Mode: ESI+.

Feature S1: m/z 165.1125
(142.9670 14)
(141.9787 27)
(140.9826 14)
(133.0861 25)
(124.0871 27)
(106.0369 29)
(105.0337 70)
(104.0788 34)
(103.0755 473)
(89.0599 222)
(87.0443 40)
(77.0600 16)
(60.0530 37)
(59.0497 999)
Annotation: Likely Triethylene glycol monomethyl ether, COCCOCCOCCO (C7H16O4, [M+H]+). Likely class: Organooxygen compounds. (p = 0.74). tR 47 s.
Ranked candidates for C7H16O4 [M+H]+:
74% Triethylene glycol monomethyl ether, COCCOCCOCCO
26% other
Annotated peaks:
59.0497 C3H7O+
87.0443 C4H7O2+
89.0599 C4H9O2+
103.0755 C5H11O2+

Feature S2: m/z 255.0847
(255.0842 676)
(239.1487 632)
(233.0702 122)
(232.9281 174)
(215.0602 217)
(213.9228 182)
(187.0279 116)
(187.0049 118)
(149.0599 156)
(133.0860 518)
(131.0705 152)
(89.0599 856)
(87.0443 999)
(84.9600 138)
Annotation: Tentative composition C10H16NaO6+. This scan alone may not settle the call. (p = 0.76). tR 47 s.
Annotated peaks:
87.0443 C4H7O2+
89.0599 C4H9O2+
131.0705 C6H11O3+
133.0860 C6H13O3+
149.0599 C9H9O2+
255.0842 precursor

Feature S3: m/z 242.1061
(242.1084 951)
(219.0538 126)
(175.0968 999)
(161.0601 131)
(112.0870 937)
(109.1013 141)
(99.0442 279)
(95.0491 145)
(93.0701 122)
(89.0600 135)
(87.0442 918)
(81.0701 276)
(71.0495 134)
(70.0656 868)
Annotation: Low-mass fragments fit 109.1013 C8H13+, 93.0701 C7H9+, 89.0600 C4H9O2+, 81.0701 C6H9+, 70.0656 C4H8N+. Possible markers: 70.0656 (proline immonium). tR 48 s.

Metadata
Species: Homo sapiens
Mass spectrometer: Q Exactive
Run details: time: day 3; extract: ethanol-water (9:1); method: C18 reverse phase, positive ESI, Q Exactive; material: feces
Keywords: SEED, untargeted metabolomics, fecal
Repository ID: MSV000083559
